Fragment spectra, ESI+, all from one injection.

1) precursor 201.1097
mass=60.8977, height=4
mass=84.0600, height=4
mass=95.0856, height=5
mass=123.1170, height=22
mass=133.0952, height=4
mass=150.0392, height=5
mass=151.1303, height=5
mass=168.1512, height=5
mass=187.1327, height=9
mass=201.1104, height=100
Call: Best ion formula, uncertain: C8H18NaO4+. This spectrum alone may not be enough to confirm it. Retention 28.0 min.

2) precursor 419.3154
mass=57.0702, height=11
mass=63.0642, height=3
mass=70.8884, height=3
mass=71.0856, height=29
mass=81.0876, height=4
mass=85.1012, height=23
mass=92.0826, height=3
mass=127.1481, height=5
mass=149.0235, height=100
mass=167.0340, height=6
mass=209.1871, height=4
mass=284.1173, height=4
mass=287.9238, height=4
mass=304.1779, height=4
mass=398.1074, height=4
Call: Candidate ion formulas, none certain: C26H43O4+, score 0.81. If right, neutral C26H42O4, [M+H]+. If C26H43O4+: peaks explained: 167.0340 C8H7O4+, 149.0235 C8H5O3+, 127.1481 C9H19+, 85.1012 C6H13+, 71.0856 C5H11+, 57.0702 C4H9+. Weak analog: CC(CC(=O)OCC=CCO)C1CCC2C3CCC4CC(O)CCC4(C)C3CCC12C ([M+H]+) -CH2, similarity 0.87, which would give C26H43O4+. Retention 28.3 min.

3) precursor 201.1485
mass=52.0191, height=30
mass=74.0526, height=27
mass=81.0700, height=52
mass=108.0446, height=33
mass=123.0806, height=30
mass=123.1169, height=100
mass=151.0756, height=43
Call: C11H21O3+; most likely C11H20O3 as [M+H]+. No structure assigned. Estimated probability 0.80. Retention 28.1 min.
Peak assignments: 123.1169 C9H15+; 123.0806 C8H11O+; 81.0700 C6H9+

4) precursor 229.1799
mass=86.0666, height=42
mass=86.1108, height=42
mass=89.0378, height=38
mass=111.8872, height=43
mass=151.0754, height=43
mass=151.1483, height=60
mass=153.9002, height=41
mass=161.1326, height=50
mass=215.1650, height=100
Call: Best ion formula, uncertain: C13H25O3+. Estimated probability 0.69. Retention 28.1 min.
Peak assignments: 215.1650 C12H23O3+; 161.1326 C12H17+; 151.1483 C11H19+; 89.0378 C7H5+

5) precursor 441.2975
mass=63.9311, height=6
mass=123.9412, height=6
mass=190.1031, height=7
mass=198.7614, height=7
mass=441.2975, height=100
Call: Composition C26H42NaO4+; not identified further. This ion alone may not settle the call. Retention 28.0 min.

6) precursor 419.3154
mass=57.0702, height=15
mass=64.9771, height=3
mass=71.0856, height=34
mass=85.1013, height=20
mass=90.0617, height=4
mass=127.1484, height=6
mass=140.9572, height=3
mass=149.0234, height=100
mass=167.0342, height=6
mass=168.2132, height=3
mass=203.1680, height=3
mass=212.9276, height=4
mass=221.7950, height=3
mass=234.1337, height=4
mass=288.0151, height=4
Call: Candidate ion formulas, none certain: C26H43O4+, score 0.83. If right, neutral C26H42O4, [M+H]+. If C26H43O4+: fragment formulas: 167.0342 C8H7O4+, 149.0234 C8H5O3+, 127.1484 C9H19+, 85.1013 C6H13+, 71.0856 C5H11+, 57.0702 C4H9+. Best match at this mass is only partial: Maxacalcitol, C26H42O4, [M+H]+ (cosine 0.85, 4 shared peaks). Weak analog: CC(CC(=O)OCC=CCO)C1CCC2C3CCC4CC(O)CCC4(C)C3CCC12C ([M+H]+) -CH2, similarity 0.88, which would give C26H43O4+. Retention 28.0 min.

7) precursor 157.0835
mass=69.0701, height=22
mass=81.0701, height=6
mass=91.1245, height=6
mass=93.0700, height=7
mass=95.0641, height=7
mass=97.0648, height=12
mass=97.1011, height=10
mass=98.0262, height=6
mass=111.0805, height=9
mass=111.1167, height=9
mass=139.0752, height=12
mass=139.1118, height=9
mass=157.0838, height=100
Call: Best ion formula, uncertain: C6H14NaO3+. Retention 28.3 min.

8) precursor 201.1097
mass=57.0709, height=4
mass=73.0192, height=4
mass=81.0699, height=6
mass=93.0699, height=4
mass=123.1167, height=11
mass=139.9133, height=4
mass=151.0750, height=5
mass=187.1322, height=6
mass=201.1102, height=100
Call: Best ion formula, uncertain: C8H18NaO4+. This spectrum alone may not be enough to confirm it. Retention 28.3 min.

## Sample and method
Source given for the study: environmental samples
Extract: PPL solid-phase extraction
Method: laboratory 24
Material: algae extract 5% in marine DOM
Dataset: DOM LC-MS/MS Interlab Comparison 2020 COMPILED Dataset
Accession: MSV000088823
